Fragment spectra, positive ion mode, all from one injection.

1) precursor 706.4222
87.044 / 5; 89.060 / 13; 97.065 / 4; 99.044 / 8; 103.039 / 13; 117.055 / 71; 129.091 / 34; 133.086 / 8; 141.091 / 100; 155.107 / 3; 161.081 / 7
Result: Likely formula C31H60O16 ([M+NH4]+, ion C31H64NO16+). This scan alone may not settle the call. Retention time: 6.9 min.
Peaks: m/z 87.044 C4H7O2+; m/z 89.060 C4H9O2+; m/z 97.065 C6H9O+; m/z 99.044 C5H7O2+; m/z 103.039 C4H7O3+; m/z 117.055 C5H9O3+; m/z 129.091 C7H13O2+; m/z 133.086 C6H13O3+; m/z 141.091 C8H13O2+; m/z 161.081 C7H13O4+

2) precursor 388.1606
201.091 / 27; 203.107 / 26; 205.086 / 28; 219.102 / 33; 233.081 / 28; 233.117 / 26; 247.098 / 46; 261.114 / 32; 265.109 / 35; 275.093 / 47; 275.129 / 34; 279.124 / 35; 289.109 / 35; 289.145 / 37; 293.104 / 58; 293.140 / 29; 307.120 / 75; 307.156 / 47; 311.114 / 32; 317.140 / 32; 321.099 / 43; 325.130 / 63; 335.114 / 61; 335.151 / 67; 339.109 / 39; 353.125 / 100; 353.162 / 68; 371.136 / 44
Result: The ion is C17H26NO9+. Retention time: 4.8 min.

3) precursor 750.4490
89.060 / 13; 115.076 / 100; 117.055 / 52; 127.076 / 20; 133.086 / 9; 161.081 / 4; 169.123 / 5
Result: Low-mass fragments fit 133.086 C6H13O3+, 127.076 C7H11O2+, 117.055 C5H9O3+, 115.076 C6H11O2+, 89.060 C4H9O2+. Ranked ion formulas (unconfirmed): C33H68NO17+ (score 0.39, explains 95%). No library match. Retention time: 7.0 min.

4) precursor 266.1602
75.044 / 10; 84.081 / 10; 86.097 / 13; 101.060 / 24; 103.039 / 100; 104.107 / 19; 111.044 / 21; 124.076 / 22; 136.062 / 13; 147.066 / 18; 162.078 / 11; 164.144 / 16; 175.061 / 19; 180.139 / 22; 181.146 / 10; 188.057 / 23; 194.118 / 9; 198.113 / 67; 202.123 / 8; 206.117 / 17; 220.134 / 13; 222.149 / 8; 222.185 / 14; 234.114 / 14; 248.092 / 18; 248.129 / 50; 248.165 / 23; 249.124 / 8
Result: Best ion formula, uncertain: C11H24NO6+. The call may need more than this one scan. Retention time: 0.7 min.
Peaks: m/z 75.044 C3H7O2+; m/z 101.060 C5H9O2+; m/z 103.039 C4H7O3+; m/z 111.044 C6H7O2+; m/z 147.066 C6H11O4+; m/z 194.118 C11H16NO2+ (H8O4 lost); m/z 198.113 C10H16NO3+ (CH8O3 lost)

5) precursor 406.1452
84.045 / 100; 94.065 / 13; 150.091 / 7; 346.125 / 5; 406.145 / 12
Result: Low-mass fragments fit 150.091 C9H12NO+, 94.065 C6H8N+, 84.045 C4H6NO+. Often a marker: 84.045 (glutamate or glutamine fragment); isomers are possible. Ranked ion formulas (unconfirmed): C24H21FNO4+ (score 0.29, explains 83%). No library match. Retention time: 6.5 min.

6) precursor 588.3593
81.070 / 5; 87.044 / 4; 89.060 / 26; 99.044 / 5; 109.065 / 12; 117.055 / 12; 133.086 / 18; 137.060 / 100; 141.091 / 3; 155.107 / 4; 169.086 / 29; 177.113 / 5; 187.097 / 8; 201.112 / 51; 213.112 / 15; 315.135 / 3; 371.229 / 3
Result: Likely formula C26H50O13 ([M+NH4]+, ion C26H54NO13+). This scan alone may not settle the call. Retention time: 6.4 min.
Candidates for C26H50O13 [M+NH4]+, with the chance of each: C=CCOCCOCCOCCOCCOCCOCCOCCOCCOCCOCCOCC(=O)OC, p=13%; other, p=87%
Peaks: m/z 81.070 C6H9+; m/z 87.044 C4H7O2+; m/z 89.060 C4H9O2+; m/z 99.044 C5H7O2+; m/z 109.065 C7H9O+; m/z 117.055 C5H9O3+; m/z 133.086 C6H13O3+; m/z 137.060 C8H9O2+; m/z 155.107 C9H15O2+; m/z 169.086 C9H13O3+; m/z 177.113 C8H17O4+; m/z 187.097 C9H15O4+; m/z 201.112 C10H17O4+; m/z 213.112 C11H17O4+

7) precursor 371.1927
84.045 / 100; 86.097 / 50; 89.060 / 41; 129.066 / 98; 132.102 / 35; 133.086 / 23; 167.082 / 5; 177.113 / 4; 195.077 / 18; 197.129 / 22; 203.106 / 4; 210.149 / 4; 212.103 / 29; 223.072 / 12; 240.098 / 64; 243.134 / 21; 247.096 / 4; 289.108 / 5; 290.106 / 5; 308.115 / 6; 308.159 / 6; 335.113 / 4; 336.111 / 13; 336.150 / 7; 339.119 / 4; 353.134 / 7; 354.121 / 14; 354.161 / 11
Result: Likely formula C16H26N4O6 ([M+H]+, ion C16H27N4O6+). Retention time: 3.3 min.
Candidates for C16H26N4O6 [M+H]+, with the chance of each: CC(C)CC(NC(=O)C(CCC(N)=O)NC(=O)C1CCC(=O)N1)C(=O)O (in silico), p=9%; CCC(C)C(NC(=O)C(CCC(N)=O)NC(=O)C1CCC(=O)N1)C(=O)O (in silico), p=3%; other, p=88%
Peaks: m/z 84.045 C4H6NO+; m/z 86.097 C5H12N+; m/z 89.060 C4H9O2+; m/z 129.066 C5H9N2O2+; m/z 132.102 C6H14NO2+; m/z 133.086 C6H13O3+; m/z 167.082 C8H11N2O2+; m/z 195.077 C9H11N2O3+; m/z 197.129 C10H17N2O2+; m/z 210.149 C12H20NO2+; m/z 212.103 C9H14N3O3+; m/z 223.072 C10H11N2O4+; m/z 240.098 C10H14N3O4+; m/z 243.134 C11H19N2O4+

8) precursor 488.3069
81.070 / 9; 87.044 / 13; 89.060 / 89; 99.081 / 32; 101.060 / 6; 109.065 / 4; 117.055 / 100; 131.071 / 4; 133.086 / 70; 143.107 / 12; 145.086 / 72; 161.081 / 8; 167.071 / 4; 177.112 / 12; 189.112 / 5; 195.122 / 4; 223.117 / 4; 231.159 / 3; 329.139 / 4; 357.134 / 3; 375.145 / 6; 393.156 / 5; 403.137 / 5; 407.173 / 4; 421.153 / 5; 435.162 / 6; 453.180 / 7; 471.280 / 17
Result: Likely formula C21H42O11 ([M+NH4]+, ion C21H46NO11+). This scan alone may not settle the call. Retention time: 5.6 min.
Peaks: m/z 81.070 C6H9+; m/z 87.044 C4H7O2+; m/z 89.060 C4H9O2+; m/z 99.081 C6H11O+; m/z 101.060 C5H9O2+; m/z 117.055 C5H9O3+; m/z 131.071 C6H11O3+; m/z 133.086 C6H13O3+; m/z 143.107 C8H15O2+; m/z 145.086 C7H13O3+; m/z 161.081 C7H13O4+; m/z 177.112 C8H17O4+; m/z 189.112 C9H17O4+; m/z 471.280 C21H43O11+ (NH3 lost)

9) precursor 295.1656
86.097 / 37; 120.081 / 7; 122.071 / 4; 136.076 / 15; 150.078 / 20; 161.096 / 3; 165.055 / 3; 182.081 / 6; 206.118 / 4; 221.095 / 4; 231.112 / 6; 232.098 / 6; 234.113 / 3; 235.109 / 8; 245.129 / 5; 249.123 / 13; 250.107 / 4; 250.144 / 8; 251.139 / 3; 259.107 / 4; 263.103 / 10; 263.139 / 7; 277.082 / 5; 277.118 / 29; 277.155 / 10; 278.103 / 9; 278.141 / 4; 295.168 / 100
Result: Precursor loses H2O to 277.155, CH4O to 263.139, CH3NO to 250.144, C2H6O to 249.123. Low-mass fragments fit 161.096 C11H13O+, 150.078 C6H8N5+, 136.076 C8H10NO+, 122.071 C6H8N3+, 120.081 C8H10N+, 86.097 C5H12N+. Often a marker: 136.076 (tyrosine immonium), 120.081 (phenylalanine immonium), 86.097 (leucine or isoleucine immonium); isomers are possible. Formula: undetermined. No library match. Retention time: 2.7 min.

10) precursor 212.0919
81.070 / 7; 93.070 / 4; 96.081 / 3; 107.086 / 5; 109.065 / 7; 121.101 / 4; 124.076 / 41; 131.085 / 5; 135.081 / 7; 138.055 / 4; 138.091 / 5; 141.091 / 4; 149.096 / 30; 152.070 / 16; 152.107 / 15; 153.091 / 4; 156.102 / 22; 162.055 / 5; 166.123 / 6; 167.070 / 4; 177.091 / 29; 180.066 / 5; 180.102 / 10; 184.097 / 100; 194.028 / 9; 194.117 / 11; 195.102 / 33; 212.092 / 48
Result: The ion is C10H14NO4+. This scan alone may not settle the call. Retention time: 4.7 min.
Peaks: m/z 81.070 C6H9+; m/z 93.070 C7H9+; m/z 107.086 C8H11+; m/z 109.065 C7H9O+; m/z 121.101 C9H13+ (CHNO4 lost); m/z 124.076 C7H10NO+ (C3H4O3 lost); m/z 135.081 C9H11O+ (CH3NO3 lost); m/z 138.091 C8H12NO+ (C2H2O3 lost); m/z 141.091 C8H13O2+ (C2HNO2 lost); m/z 152.070 C8H10NO2+ (C2H4O2 lost); m/z 153.091 C9H13O2+ (CHNO2 lost); m/z 156.102 C8H14NO2+ (C2O2 lost); m/z 162.055 C9H8NO2+ (CH6O2 lost); m/z 180.066 C9H10NO3+ (CH4O lost); m/z 184.097 C9H14NO3+ (CO lost); m/z 212.092 C10H14NO4+ (precursor)

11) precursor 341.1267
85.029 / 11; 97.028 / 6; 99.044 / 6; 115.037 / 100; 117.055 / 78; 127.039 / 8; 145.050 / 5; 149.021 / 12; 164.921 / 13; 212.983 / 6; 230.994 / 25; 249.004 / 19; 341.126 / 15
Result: Low-mass fragments fit 127.039 C6H7O3+, 117.055 C5H9O3+, 99.044 C5H7O2+, 97.028 C5H5O2+, 85.029 C4H5O2+. Formula: undetermined. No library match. Retention time: 0.6 min.

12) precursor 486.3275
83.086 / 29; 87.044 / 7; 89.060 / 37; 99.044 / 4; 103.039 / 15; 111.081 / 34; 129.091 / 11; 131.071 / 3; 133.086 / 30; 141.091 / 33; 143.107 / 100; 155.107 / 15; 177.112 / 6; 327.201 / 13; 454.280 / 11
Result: Likely formula C22H44O10 ([M+NH4]+, ion C22H48NO10+). Retention time: 6.7 min.
Peaks: m/z 83.086 C6H11+; m/z 87.044 C4H7O2+; m/z 89.060 C4H9O2+; m/z 99.044 C5H7O2+; m/z 103.039 C4H7O3+; m/z 111.081 C7H11O+; m/z 129.091 C7H13O2+; m/z 133.086 C6H13O3+; m/z 141.091 C8H13O2+; m/z 143.107 C8H15O2+; m/z 155.107 C9H15O2+; m/z 177.112 C8H17O4+; m/z 327.201 C14H31O8+

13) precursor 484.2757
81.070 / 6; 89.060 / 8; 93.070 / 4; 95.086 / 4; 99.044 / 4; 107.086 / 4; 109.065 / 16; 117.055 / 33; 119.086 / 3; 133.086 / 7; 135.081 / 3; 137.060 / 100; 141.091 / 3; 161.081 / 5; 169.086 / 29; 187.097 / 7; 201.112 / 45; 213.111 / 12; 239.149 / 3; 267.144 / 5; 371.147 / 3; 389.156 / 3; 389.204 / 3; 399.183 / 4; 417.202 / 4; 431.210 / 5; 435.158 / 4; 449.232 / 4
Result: Best ion formula, uncertain: C21H42NO11+. Another ion of the same compound would help confirm this. Retention time: 7.2 min.
Peaks: m/z 81.070 C6H9+; m/z 89.060 C4H9O2+; m/z 109.065 C7H9O+; m/z 117.055 C5H9O3+; m/z 133.086 C6H13O3+; m/z 137.060 C8H9O2+; m/z 161.081 C7H13O4+; m/z 169.086 C9H13O3+; m/z 187.097 C9H15O4+; m/z 201.112 C10H17O4+; m/z 213.111 C11H17O4+; m/z 267.144 C11H23O7+

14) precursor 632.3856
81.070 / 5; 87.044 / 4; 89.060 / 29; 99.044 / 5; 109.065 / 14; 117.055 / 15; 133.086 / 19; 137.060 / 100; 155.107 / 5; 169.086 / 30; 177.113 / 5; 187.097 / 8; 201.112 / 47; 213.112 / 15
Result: Likely formula C28H54O14 ([M+NH4]+, ion C28H58NO14+). This scan alone may not settle the call. Retention time: 6.5 min.
Peaks: m/z 81.070 C6H9+; m/z 89.060 C4H9O2+; m/z 99.044 C5H7O2+; m/z 109.065 C7H9O+; m/z 117.055 C5H9O3+; m/z 133.086 C6H13O3+; m/z 137.060 C8H9O2+; m/z 155.107 C9H15O2+; m/z 169.086 C9H13O3+; m/z 177.113 C8H17O4+; m/z 187.097 C9H15O4+; m/z 201.112 C10H17O4+; m/z 213.112 C11H17O4+

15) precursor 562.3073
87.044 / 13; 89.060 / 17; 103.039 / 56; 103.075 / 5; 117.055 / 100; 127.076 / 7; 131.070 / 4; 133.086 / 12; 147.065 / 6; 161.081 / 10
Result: [M+NH4]+ of C23H44O14; best candidate, uncertain: COC(=O)COCCOCCOCCOCCOCCOCCOCCOCCOCCOCC(=O)O. Likely class: Carboxylic acids and derivatives. Retention time: 4.9 min.
Candidates for C23H44O14 [M+NH4]+, with the chance of each: COC(=O)COCCOCCOCCOCCOCCOCCOCCOCCOCCOCC(=O)O, p=62%; other, p=38%
Peaks: m/z 87.044 C4H7O2+; m/z 89.060 C4H9O2+; m/z 103.039 C4H7O3+; m/z 103.075 C5H11O2+; m/z 117.055 C5H9O3+; m/z 127.076 C7H11O2+; m/z 131.070 C6H11O3+; m/z 133.086 C6H13O3+; m/z 147.065 C6H11O4+; m/z 161.081 C7H13O4+

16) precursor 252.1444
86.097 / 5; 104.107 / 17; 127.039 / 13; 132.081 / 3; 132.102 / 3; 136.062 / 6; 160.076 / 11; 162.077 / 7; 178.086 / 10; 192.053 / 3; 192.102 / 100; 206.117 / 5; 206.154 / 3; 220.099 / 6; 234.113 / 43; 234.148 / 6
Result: Best ion formula, uncertain: C10H22NO6+. This scan alone may not settle the call. Retention time: 0.7 min.

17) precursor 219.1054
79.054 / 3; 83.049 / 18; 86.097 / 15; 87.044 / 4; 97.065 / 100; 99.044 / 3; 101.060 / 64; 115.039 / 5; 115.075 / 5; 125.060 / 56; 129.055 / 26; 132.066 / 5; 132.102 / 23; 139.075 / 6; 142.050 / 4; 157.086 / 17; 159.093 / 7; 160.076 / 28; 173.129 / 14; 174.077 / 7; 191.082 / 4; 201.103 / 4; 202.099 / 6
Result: Low-mass fragments fit 173.129 C8H17N2O2+, 157.086 C8H13O3+, 129.055 C6H9O3+, 115.075 C6H11O2+, 101.060 C5H9O2+, 97.065 C6H9O+, 83.049 C5H7O+. Formula: undetermined. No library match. Retention time: 1.5 min.

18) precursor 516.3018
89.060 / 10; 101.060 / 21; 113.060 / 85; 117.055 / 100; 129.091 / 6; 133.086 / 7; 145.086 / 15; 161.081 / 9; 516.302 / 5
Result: Likely formula C22H42O12 ([M+NH4]+, ion C22H46NO12+). Retention time: 6.2 min.
Candidates for C22H42O12 [M+NH4]+, with the chance of each: CCOC(=O)CCOCCOCCOCCOCCOCCOCCOCCOCC(=O)OC, p=6%; COC(=O)COCCOCCOCCOCCOCCOCCOCCOCCOCC(C)=O (in silico), p=5%; COC(=O)CCCOCCOCCOCCOCCOCCOCCOCCOCC(=O)OC (in silico), p=3%; other, p=86%
Peaks: m/z 89.060 C4H9O2+; m/z 101.060 C5H9O2+; m/z 113.060 C6H9O2+; m/z 117.055 C5H9O3+; m/z 129.091 C7H13O2+; m/z 133.086 C6H13O3+; m/z 145.086 C7H13O3+; m/z 161.081 C7H13O4+; m/z 516.302 C22H46NO12+ (precursor)

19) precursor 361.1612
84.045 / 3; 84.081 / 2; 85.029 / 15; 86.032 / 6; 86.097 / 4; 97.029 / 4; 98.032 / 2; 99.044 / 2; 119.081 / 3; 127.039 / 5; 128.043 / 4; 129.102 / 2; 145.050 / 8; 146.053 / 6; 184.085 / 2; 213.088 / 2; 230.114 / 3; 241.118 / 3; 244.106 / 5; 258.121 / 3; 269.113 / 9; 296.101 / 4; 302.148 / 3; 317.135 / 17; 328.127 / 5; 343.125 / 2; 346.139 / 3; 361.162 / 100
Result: Likely formula C15H24N2O8 ([M+H]+, ion C15H25N2O8+). Likely class: Carboxylic acids and derivatives. This scan alone may not settle the call. Retention time: 0.7 min.
Peaks: m/z 84.045 C4H6NO+; m/z 84.081 C5H10N+; m/z 85.029 C4H5O2+; m/z 86.097 C5H12N+; m/z 97.029 C5H5O2+; m/z 99.044 C5H7O2+; m/z 119.081 C4H11N2O2+; m/z 127.039 C6H7O3+; m/z 129.102 C6H13N2O+; m/z 145.050 C6H9O4+; m/z 184.085 C8H12N2O3+•; m/z 213.088 C9H13N2O4+; m/z 241.118 C11H17N2O4+; m/z 244.106 C10H16N2O5+•; m/z 258.121 C11H18N2O5+•; m/z 269.113 C12H17N2O5+ (C3H8O3 lost); m/z 296.101 C13H16N2O6+•; m/z 302.148 C13H22N2O6+•; m/z 317.135 C13H21N2O7+ (C2H4O lost); m/z 328.127 C14H20N2O7+•; m/z 361.162 C15H25N2O8+ (precursor)

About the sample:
Source given for the study: Ocean Environmental Samples
Instrument: Q Exactive
Run details: method: Q Exactive
Study: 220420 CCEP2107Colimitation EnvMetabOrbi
